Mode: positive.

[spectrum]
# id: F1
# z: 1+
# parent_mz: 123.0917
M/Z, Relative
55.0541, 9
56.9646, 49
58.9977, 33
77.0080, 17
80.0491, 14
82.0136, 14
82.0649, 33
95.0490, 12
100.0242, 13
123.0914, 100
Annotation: By mass alone: 82.0649 C5H8N+, 80.0491 C5H6N+, 55.0541 C4H7+. Retention time: 8.6 min.

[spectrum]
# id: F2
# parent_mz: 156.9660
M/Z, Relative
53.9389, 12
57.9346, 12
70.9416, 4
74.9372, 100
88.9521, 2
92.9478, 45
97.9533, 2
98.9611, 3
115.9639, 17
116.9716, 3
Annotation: Likely inorganic or metal-containing ion. Confidence 0.80. Retention time: 8.6 min.

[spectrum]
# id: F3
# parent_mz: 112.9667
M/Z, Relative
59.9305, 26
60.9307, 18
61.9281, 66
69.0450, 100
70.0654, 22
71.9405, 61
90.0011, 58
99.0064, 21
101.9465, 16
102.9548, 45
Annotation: Likely inorganic or metal-containing ion. Confidence 0.80. Retention time: 8.6 min.

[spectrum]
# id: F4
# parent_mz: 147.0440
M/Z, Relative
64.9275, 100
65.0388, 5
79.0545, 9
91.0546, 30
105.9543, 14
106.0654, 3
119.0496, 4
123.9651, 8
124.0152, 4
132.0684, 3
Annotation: The ion is C9H7O2+. This scan alone may not settle the call. Much of the strong signal is not assigned to this ion. Retention time: 8.6 min.

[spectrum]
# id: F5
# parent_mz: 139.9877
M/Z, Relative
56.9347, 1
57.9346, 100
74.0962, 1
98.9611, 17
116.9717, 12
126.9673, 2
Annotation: Likely inorganic or metal-containing ion. Confidence 0.80. Retention time: 8.6 min.

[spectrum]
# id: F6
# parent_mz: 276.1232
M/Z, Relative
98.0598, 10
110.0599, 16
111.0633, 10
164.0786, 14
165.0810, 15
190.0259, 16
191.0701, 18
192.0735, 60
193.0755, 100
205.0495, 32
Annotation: Ion formula probably C15H18NO4+. Much of the strong signal is not assigned to this ion. Retention time: 8.6 min.

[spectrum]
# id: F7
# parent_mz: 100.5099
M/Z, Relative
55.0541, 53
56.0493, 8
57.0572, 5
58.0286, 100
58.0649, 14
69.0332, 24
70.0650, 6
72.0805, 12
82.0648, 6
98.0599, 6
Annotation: No annotation. Retention time: 8.7 min.

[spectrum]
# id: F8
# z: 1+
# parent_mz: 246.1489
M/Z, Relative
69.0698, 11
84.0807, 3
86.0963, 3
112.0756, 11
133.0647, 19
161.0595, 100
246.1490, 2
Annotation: Tentatively 3-(4-methoxyphenyl)-1-piperidin-1-ylprop-2-en-1-one, COc1ccc(C=CC(=O)N2CCCCC2)cc1 (C15H19NO2, [M+H]+). Confidence 0.57. Retention time: 8.8 min.
Chance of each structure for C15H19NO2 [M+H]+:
- 0.57 3-(4-methoxyphenyl)-1-piperidin-1-ylprop-2-en-1-one, COc1ccc(C=CC(=O)N2CCCCC2)cc1
- 0.43 none of these
Assigned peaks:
- 69.0698: C5H9+
- 112.0756: C6H10NO+
- 133.0647: C9H9O+
- 161.0595: C10H9O2+
- 246.1490: precursor

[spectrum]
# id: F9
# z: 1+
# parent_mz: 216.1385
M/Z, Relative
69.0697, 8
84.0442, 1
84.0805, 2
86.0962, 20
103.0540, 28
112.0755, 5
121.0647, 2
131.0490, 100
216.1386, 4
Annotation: Tentatively N-Cinnamoylpiperidine, O=C(C=Cc1ccccc1)N1CCCCC1 (C14H17NO, [M+H]+). Likely class: Cinnamic acids and derivatives. Confidence 0.55. Retention time: 8.8 min.
Chance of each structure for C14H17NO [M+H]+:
- 0.55 N-Cinnamoylpiperidine, O=C(C=Cc1ccccc1)N1CCCCC1
- 0.45 none of these
Assigned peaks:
- 69.0697: C5H9+
- 86.0962: C5H12N+
- 103.0540: C8H7+
- 112.0755: C6H10NO+
- 131.0490: C9H7O+
- 216.1386: precursor

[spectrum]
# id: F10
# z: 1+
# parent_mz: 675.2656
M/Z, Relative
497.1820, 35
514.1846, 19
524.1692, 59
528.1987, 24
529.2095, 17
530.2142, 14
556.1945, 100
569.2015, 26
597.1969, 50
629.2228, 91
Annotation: Losses from the precursor: C2H6O to 629.2228. Tentative formulas, best first: C35H39N4O10+ (score 0.09, explains 97%). Retention time: 8.8 min.

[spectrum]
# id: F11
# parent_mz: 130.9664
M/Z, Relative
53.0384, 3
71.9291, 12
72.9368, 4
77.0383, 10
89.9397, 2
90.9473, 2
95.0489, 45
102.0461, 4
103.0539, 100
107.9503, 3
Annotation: Likely inorganic or metal-containing ion. This scan alone may not settle the call. Confidence 0.78. Retention time: 8.8 min.

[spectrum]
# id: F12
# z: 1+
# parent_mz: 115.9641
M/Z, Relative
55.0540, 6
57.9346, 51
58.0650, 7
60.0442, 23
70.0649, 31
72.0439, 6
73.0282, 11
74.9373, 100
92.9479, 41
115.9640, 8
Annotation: Reads as nickel adduct ion (NiC2H4NO+). Confidence 0.86. Retention time: 8.8 min.

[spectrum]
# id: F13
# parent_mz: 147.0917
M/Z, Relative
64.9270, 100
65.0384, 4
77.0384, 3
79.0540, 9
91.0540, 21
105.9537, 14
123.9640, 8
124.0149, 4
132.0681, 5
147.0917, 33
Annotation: Ion formula probably C9H11N2+. The call may need more than this one scan. Much of the strong signal is not assigned to this ion. Retention time: 8.8 min.

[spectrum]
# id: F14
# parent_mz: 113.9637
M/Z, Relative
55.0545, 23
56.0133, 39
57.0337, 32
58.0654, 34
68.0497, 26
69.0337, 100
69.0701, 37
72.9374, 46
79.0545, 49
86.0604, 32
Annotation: No confident match or formula. Retention time: 8.9 min.

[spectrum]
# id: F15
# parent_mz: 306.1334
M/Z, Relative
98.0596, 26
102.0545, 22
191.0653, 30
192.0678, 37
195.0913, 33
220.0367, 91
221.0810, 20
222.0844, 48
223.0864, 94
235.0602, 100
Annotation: Ion C16H20NO5+, likely [M+H]+ of C16H19NO5; structure open. Retention time: 9.0 min.

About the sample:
Species: Piper
Acquired on: Orbitrap ID-X
Preparation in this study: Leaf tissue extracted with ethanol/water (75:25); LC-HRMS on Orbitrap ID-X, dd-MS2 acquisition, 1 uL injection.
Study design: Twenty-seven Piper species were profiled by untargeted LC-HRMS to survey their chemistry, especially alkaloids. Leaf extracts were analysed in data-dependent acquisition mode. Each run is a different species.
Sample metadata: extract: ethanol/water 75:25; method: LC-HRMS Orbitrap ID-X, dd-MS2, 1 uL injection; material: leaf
Study: Piper Plants LC-HRMS Screening
Repository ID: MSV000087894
